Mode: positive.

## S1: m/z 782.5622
146.9816 (17) C2H5NaO4P+
184.0742 (100)
578.5231 (6)
599.5066 (8)
600.5039 (6)
723.4821 (12)
724.5203 (6)
725.4990 (10)
735.5255 (6) C41H77NaO7P+
782.5727 (46) C42H82NNaO8P+ (precursor)
Best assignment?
Ion formula probably C42H82NNaO8P+. Likely class: Glycerophospholipids. Elutes at 4.5 min.

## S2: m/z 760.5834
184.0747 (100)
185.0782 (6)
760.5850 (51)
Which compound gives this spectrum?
Probably PC 34:1, C42H82NO8P, as [M+H]+. Elutes at 4.9 min.

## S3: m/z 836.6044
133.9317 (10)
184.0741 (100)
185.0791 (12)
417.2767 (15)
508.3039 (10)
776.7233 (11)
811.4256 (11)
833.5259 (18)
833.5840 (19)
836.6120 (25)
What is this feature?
Ion formula probably C48H85NO8P+. The selected precursor is its M+2 isotope peak. Elutes at 4.6 min.

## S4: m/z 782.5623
86.0969 (5) C5H12N+
146.9823 (4) C2H5NaO4P+
184.0734 (100)
577.5289 (4)
578.5228 (4)
599.4950 (8)
600.5078 (6)
723.4965 (8) C39H73NaO8P+
724.5002 (4)
782.5629 (35) C42H82NNaO8P+ (precursor)
What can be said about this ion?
Ion formula probably C42H82NNaO8P+. Likely class: Glycerophospholipids. Elutes at 4.6 min.

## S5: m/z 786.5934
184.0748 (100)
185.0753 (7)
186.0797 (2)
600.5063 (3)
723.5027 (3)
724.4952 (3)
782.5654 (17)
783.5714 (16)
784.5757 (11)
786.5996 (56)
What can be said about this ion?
Composition C44H85NO8P+; not identified further. Likely class: Glycerophospholipids. A better scan would help confirm this. Elutes at 4.7 min.

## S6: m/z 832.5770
161.1168 (4)
184.0748 (100)
185.0751 (5)
506.3340 (4)
649.1631 (4)
651.5645 (4)
772.5505 (5)
773.5210 (17) C45H74O8P+
830.5012 (5)
832.5670 (16)
Identity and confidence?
Probably PC 40:7, C48H82NO8P, as [M+H]+. A better scan would help confirm this. Elutes at 4.9 min.

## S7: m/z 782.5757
146.9830 (9) C4H4O4P+
184.0751 (100)
185.0830 (5)
509.3039 (3)
519.6520 (3)
577.5082 (6)
599.5024 (5)
723.4873 (9)
775.0701 (3)
782.5677 (35) C44H81NO8P+ (precursor)
Annotation?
Probably PC 36:4, C44H80NO8P, as [M+H]+. Elutes at 4.7 min.

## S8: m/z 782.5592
146.9824 (9)
184.0338 (4)
184.0743 (100)
185.0728 (5)
271.1844 (4)
361.2690 (4)
432.1222 (5)
599.4999 (5)
723.4938 (10) C39H73NaO8P+
782.5637 (36) C42H82NNaO8P+ (precursor)
Identity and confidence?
Ion formula probably C42H82NNaO8P+. This ion alone may not settle the call. Elutes at 4.5 min.

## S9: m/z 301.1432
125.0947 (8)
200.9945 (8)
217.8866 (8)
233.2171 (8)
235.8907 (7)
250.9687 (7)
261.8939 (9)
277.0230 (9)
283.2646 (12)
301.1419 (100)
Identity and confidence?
Ion formula probably C16H22NaO4+. A better scan would help confirm this. Elutes at 4.7 min.

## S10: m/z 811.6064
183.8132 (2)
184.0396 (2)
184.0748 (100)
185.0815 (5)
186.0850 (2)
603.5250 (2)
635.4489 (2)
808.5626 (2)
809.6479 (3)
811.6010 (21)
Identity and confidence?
Probably PC 38:4, C46H84NO8P, as [M+H]+. The selected precursor is its M+1 isotope peak. Elutes at 4.5 min.

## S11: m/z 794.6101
83.0243 (10)
86.0952 (10) C5H12N+
124.9993 (14) C2H6O4P+
184.0762 (100) C12H10NO+
613.5928 (10) C42H77O2+
707.0739 (10)
728.8073 (12)
760.5677 (10) C45H79NO6P+
792.5872 (12)
794.6097 (29) C46H85NO7P+ (precursor)
Which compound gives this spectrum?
Ion C46H85NO7P+, likely [M+H]+ of C46H84NO7P; structure open. Likely class: Glycerophospholipids. Elutes at 4.9 min.

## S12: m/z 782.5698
184.0751 (100)
185.0743 (7)
578.5171 (6) C36H68NO4+
599.4938 (12)
600.5118 (7)
620.7007 (5)
723.4855 (17)
780.5435 (6)
780.5781 (6)
782.5713 (23) C44H81NO8P+ (precursor)
Which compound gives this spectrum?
Tentatively the lipid PC 36:4 (C44H80NO8P, [M+H]+). Elutes at 4.6 min.

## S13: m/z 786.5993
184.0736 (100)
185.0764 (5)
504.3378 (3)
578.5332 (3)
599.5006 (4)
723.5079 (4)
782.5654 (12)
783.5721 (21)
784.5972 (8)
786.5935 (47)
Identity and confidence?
Composition C44H85NO8P+; not identified further. Likely class: Glycerophospholipids. A better scan would help confirm this. Elutes at 4.5 min.

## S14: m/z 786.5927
124.9986 (4) C2H6O4P+
146.9824 (8) C4H4O4P+
184.0754 (100)
185.0795 (8)
577.5170 (4)
724.4863 (6)
782.5692 (14)
783.5703 (13)
784.5745 (9)
786.5977 (27) C44H85NO8P+ (precursor)
What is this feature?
Composition C44H85NO8P+; not identified further. Likely class: Glycerophospholipids. A better scan would help confirm this. Elutes at 4.6 min.

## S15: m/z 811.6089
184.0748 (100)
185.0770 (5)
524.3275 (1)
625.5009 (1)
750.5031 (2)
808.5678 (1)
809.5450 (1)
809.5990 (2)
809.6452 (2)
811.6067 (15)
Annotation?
Ion formula probably C46H85NO8P+. The selected precursor is its M+1 isotope peak. Elutes at 4.8 min.

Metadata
Organism: Homo sapiens
Acquired on: maXis
Preparation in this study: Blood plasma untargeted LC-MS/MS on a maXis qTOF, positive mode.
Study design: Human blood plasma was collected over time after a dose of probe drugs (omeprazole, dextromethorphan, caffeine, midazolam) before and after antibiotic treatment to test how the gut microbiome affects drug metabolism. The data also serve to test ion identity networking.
Time: 000 min after dosing
Material: blood plasma
Method: LC-MS/MS positive mode maXis
Treatment: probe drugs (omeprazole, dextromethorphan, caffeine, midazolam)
Clinical group: before antibiotics
Study: INN - Drug Metabolism Blood
Tags: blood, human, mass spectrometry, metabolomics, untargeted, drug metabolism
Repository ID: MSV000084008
